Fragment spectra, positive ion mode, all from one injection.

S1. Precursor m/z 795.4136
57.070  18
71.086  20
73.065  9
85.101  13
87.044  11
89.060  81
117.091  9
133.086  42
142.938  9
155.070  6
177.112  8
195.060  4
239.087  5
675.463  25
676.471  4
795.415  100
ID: Fragments with one fitting formula: 155.070 C8H11O3+, 133.086 C6H13O3+, 89.060 C4H9O2+, 87.044 C4H7O2+, 85.101 C6H13+, 73.065 C4H9O+, 71.086 C5H11+, 57.070 C4H9+. Commonly read as 133.086 (polyethylene glycol unit), 89.060 (polyethylene glycol unit), though other structures fit. No formula scored well. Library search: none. RT = 6.0 min

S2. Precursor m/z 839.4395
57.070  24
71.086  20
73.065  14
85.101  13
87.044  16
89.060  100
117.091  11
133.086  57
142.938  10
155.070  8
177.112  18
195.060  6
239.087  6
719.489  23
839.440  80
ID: Fragments with one fitting formula: 133.086 C6H13O3+, 89.060 C4H9O2+, 87.044 C4H7O2+, 85.101 C6H13+, 73.065 C4H9O+, 71.086 C5H11+, 57.070 C4H9+. Commonly read as 133.086 (polyethylene glycol unit), 89.060 (polyethylene glycol unit), though other structures fit. No formula scored well. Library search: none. RT = 6.0 min

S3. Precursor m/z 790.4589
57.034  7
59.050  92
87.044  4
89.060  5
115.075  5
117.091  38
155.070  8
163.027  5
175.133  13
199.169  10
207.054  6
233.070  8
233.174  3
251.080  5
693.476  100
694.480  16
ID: Fragments with one fitting formula: 89.060 C4H9O2+, 59.050 C3H7O+, 57.034 C3H5O+. No formula scored well. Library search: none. RT = 6.0 min

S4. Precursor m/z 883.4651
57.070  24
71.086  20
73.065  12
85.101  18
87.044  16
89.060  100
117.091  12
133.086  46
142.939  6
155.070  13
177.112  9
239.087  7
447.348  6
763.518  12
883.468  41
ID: Fragments with one fitting formula: 89.060 C4H9O2+, 87.044 C4H7O2+, 85.101 C6H13+, 73.065 C4H9O+, 71.086 C5H11+, 57.070 C4H9+. Commonly read as 89.060 (polyethylene glycol unit), though other structures fit. No formula scored well. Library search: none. RT = 6.0 min

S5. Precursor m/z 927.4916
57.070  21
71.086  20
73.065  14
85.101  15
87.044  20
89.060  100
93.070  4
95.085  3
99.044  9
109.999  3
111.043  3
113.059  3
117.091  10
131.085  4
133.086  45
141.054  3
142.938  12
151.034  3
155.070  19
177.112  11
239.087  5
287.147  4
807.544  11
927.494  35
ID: Fragments with one fitting formula: 133.086 C6H13O3+, 99.044 C5H7O2+, 89.060 C4H9O2+, 87.044 C4H7O2+, 85.101 C6H13+, 73.065 C4H9O+, 71.086 C5H11+, 57.070 C4H9+. Commonly read as 133.086 (polyethylene glycol unit), 89.060 (polyethylene glycol unit), though other structures fit. No formula scored well. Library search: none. RT = 6.0 min

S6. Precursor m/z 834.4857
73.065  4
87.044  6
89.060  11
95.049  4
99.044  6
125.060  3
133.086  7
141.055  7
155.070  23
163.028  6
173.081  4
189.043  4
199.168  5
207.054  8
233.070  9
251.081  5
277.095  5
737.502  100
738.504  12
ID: Fragments with one fitting formula: 141.055 C7H9O3+, 133.086 C6H13O3+, 99.044 C5H7O2+, 89.060 C4H9O2+, 87.044 C4H7O2+. No formula scored well. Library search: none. RT = 6.0 min

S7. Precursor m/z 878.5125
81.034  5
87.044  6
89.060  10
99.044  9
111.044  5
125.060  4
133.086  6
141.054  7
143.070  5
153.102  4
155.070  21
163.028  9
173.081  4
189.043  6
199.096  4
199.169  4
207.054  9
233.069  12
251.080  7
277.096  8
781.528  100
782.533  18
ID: Fragments with one fitting formula: 155.070 C8H11O3+, 143.070 C7H11O3+, 89.060 C4H9O2+, 87.044 C4H7O2+. No formula scored well. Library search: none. RT = 6.0 min

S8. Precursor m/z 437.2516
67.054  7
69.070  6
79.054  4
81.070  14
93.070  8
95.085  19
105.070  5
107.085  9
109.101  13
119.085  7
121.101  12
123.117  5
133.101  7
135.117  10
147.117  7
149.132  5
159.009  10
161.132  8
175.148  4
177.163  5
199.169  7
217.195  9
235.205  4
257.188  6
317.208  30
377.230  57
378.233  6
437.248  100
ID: Mass differences fit C2H4O2 to 377.230. Fragments with one fitting formula: 161.132 C12H17+, 149.132 C11H17+, 147.117 C11H15+, 135.117 C10H15+, 133.101 C10H13+, 123.117 C9H15+, 121.101 C9H13+, 119.085 C9H11+, 109.101 C8H13+, 107.085 C8H11+, 105.070 C8H9+, 95.085 C7H11+, 93.070 C7H9+, 81.070 C6H9+, 79.054 C6H7+, 69.070 C5H9+, 67.054 C5H7+. No formula scored well. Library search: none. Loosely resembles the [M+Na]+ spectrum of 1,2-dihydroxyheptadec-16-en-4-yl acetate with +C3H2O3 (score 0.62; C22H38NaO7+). RT = 6.1 min

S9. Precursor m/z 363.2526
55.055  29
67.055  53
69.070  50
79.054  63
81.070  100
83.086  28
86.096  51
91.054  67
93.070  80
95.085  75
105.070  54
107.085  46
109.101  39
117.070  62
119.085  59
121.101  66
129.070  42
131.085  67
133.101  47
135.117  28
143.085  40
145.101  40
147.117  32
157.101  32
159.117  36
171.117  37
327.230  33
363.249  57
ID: Fragments with one fitting formula: 171.117 C13H15+, 159.117 C12H15+, 157.101 C12H13+, 147.117 C11H15+, 145.101 C11H13+, 143.085 C11H11+, 135.117 C10H15+, 133.101 C10H13+, 131.085 C10H11+, 129.070 C10H9+, 121.101 C9H13+, 119.085 C9H11+, 117.070 C9H9+, 109.101 C8H13+, 107.085 C8H11+, 105.070 C8H9+, 95.085 C7H11+, 93.070 C7H9+, 91.054 C7H7+, 86.096 C5H12N+, 83.086 C6H11+, 81.070 C6H9+, 79.054 C6H7+, 69.070 C5H9+, 67.055 C5H7+, 55.055 C4H7+. Commonly read as 91.054 (benzyl or tropylium), 86.096 (leucine or isoleucine immonium), though other structures fit. No formula scored well. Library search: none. RT = 6.1 min

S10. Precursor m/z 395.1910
57.070  7 = C4H9+
71.049  5 = C4H7O+
71.086  10 = C5H11+
75.044  6 = C3H7O2+
81.034  5 = C5H5O+
81.070  4 = C6H9+
85.028  3
85.101  9 = C6H13+
87.044  3
89.060  60 = C4H9O2+
95.049  27 = C6H7O+
95.085  3
97.065  4
99.044  31 = C5H7O2+
113.060  4 = C6H9O2+
125.060  15 = C7H9O2+
127.075  9 = C7H11O2+
133.086  38 = C6H13O3+
141.054  8 = C7H9O3+
155.070  100 = C8H11O3+
156.073  4
173.081  9 = C8H13O4+
177.112  5 = C8H17O4+
195.122  4
227.200  4
239.149  30 = C10H23O6+
312.191  4
379.305  4
ID: C17H31O10+; most likely C17H30O10 as [M+H]+. No structure assigned. RT = 6.1 min.
Ranked candidates for C17H30O10 [M+H]+: COCC1OC(OC2C3COC(O3)C(OC)C2OC)C(OC)C(OC)C1O (in silico): 10% | COCC1OC(OC2C3COC(O3)C(O)C2OC)C(OC)C(OC)C1OC (in silico): 3% | COCC1OC(OC2C=C(OC)C(O)OC2CO)C(OC)C(OC)C1OC: 3% | COCC1OC(OC2C3COC(O3)C(OC)C2OC)C(O)C(OC)C1OC (in silico): 3% | not listed: 81%

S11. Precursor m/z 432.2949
67.054  16 = C5H7+
79.054  8 = C6H7+
81.070  34 = C6H9+
83.086  7 = C6H11+
89.060  11 = C4H9O2+
93.070  20 = C7H9+
95.085  38 = C7H11+
105.070  14 = C8H9+
107.085  17 = C8H11+
109.101  30 = C8H13+
119.085  13 = C9H11+
121.101  30 = C9H13+
123.117  23 = C9H15+
125.096  7 = C8H13O+
133.101  23 = C10H13+
135.117  37 = C10H15+
139.112  7 = C9H15O+
145.061  13
147.117  30 = C11H15+
149.132  12 = C11H17+
161.132  28 = C12H17+
175.148  12 = C13H19+
177.164  19 = C13H21+
217.195  100 = C16H25+
218.198  8
235.205  27 = C16H27O+
295.226  28 = C18H31O3+
355.248  7 = C20H35O5+ loss of C2H7NO2
ID: C22H42NO7+; most likely C22H38O7 as [M+NH4]+. No structure assigned. RT = 6.1 min

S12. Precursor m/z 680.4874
56.965  4
81.070  7 = C6H9+
89.060  11
91.054  7 = C7H7+
93.070  6 = C7H9+
95.086  6 = C7H11+
107.086  7 = C8H11+
119.086  7 = C9H11+
121.101  4 = C9H13+
131.086  5 = C10H11+
133.086  6
145.102  5 = C11H13+
185.133  4 = C14H17+
279.120  5
281.136  4
317.180  4
335.188  17 = C22H25NO2+•
336.194  6
365.179  55 = C26H23NO+•
366.182  25
383.189  20
384.192  9
385.178  17
479.247  4
549.289  6
662.477  56 = C42H64NO5+ loss of H2O
663.481  12
680.490  100 = precursor
ID: Ion formula probably C42H66NO6+. RT = 6.2 min

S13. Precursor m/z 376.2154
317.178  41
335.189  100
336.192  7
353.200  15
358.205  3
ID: Ranked ion formulas (unconfirmed): C18H34NO5S+ 0.24. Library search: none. RT = 6.2 min

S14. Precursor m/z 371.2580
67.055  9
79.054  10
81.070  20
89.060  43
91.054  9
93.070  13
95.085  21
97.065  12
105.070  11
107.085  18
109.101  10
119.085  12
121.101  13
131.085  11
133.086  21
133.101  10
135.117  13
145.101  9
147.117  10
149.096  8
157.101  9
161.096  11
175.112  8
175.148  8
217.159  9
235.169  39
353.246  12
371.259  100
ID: Fragments with one fitting formula: 157.101 C12H13+, 149.096 C10H13O+, 147.117 C11H15+, 145.101 C11H13+, 135.117 C10H15+, 133.101 C10H13+, 133.086 C6H13O3+, 131.085 C10H11+, 121.101 C9H13+, 119.085 C9H11+, 109.101 C8H13+, 107.085 C8H11+, 105.070 C8H9+, 97.065 C6H9O+, 95.085 C7H11+, 93.070 C7H9+, 91.054 C7H7+, 89.060 C4H9O2+, 81.070 C6H9+, 79.054 C6H7+, 67.055 C5H7+. Commonly read as 133.086 (polyethylene glycol unit), 91.054 (benzyl or tropylium), 89.060 (polyethylene glycol unit), though other structures fit. No formula scored well. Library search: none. RT = 6.2 min

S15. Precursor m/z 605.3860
67.054  19 = C5H7+
69.070  8 = C5H9+
79.054  18 = C6H7+
81.070  31 = C6H9+
91.054  20 = C7H7+
93.070  30 = C7H9+
95.085  42 = C7H11+
105.070  26 = C8H9+
107.085  28 = C8H11+
109.101  20 = C8H13+
117.070  22 = C9H9+
119.085  34 = C9H11+
121.101  32 = C9H13+
123.117  8 = C9H15+
131.085  34 = C10H11+
133.101  34 = C10H13+
135.117  24 = C10H15+
145.101  36 = C11H13+
147.117  42 = C11H15+
149.132  10 = C11H17+
159.117  43 = C12H15+
161.132  16 = C12H17+
173.132  53 = C13H17+
187.148  22 = C14H19+
229.195  100 = C17H25+
289.215  20 = C19H29O2+
349.237  15
605.381  20 = precursor
ID: C29H58NaO11+; most likely C29H58O11 as [M+Na]+. No structure assigned. This ion alone may not settle the call. RT = 6.2 min

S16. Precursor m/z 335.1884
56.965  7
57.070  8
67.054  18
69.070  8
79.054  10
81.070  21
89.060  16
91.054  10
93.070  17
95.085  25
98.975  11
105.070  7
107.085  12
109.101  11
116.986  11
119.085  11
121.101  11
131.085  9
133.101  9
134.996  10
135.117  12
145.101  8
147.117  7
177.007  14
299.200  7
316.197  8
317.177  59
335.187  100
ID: Mass differences fit H2O to 317.177. Fragments with one fitting formula: 147.117 C11H15+, 145.101 C11H13+, 135.117 C10H15+, 133.101 C10H13+, 131.085 C10H11+, 121.101 C9H13+, 119.085 C9H11+, 109.101 C8H13+, 107.085 C8H11+, 105.070 C8H9+, 95.085 C7H11+, 93.070 C7H9+, 91.054 C7H7+, 89.060 C4H9O2+, 81.070 C6H9+, 79.054 C6H7+, 69.070 C5H9+, 67.054 C5H7+, 57.070 C4H9+. Commonly read as 91.054 (benzyl or tropylium), 89.060 (polyethylene glycol unit), though other structures fit. Ranked ion formulas (unconfirmed): C16H31O5S+ 0.13. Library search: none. RT = 6.2 min

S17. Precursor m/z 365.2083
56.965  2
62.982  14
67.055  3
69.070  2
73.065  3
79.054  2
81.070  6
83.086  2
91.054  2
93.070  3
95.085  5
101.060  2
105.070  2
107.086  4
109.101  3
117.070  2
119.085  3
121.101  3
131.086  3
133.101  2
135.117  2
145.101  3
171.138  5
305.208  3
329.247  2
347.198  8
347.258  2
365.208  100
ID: Mass differences fit H2O to 347.198. Fragments with one fitting formula: 145.101 C11H13+, 135.117 C10H15+, 133.101 C10H13+, 131.086 C10H11+, 121.101 C9H13+, 119.085 C9H11+, 117.070 C9H9+, 109.101 C8H13+, 107.086 C8H11+, 105.070 C8H9+, 95.085 C7H11+, 93.070 C7H9+, 91.054 C7H7+, 83.086 C6H11+, 81.070 C6H9+, 79.054 C6H7+, 73.065 C4H9O+, 69.070 C5H9+, 67.055 C5H7+. Commonly read as 91.054 (benzyl or tropylium), though other structures fit. No formula scored well. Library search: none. RT = 6.2 min

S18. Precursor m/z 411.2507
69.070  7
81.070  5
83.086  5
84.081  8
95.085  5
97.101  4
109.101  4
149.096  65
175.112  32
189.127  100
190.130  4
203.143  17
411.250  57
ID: Fragments with one fitting formula: 149.096 C10H13O+, 95.085 C7H11+, 84.081 C5H10N+, 83.086 C6H11+, 81.070 C6H9+, 69.070 C5H9+. No formula scored well. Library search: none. RT = 6.3 min

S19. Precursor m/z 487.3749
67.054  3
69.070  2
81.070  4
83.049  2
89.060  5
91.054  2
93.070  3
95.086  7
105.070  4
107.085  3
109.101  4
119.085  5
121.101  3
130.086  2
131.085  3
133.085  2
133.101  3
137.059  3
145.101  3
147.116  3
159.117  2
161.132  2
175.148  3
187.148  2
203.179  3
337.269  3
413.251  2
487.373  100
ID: Fragments with one fitting formula: 161.132 C12H17+, 159.117 C12H15+, 147.116 C11H15+, 145.101 C11H13+, 133.101 C10H13+, 131.085 C10H11+, 121.101 C9H13+, 119.085 C9H11+, 109.101 C8H13+, 107.085 C8H11+, 105.070 C8H9+, 95.086 C7H11+, 93.070 C7H9+, 91.054 C7H7+, 89.060 C4H9O2+, 81.070 C6H9+, 69.070 C5H9+, 67.054 C5H7+. Commonly read as 91.054 (benzyl or tropylium), 89.060 (polyethylene glycol unit), though other structures fit. Ranked ion formulas (unconfirmed): C26H51N2O6+ 0.16. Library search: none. RT = 6.3 min

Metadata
Organism: Homo sapiens
Acquired on: Q Exactive
Study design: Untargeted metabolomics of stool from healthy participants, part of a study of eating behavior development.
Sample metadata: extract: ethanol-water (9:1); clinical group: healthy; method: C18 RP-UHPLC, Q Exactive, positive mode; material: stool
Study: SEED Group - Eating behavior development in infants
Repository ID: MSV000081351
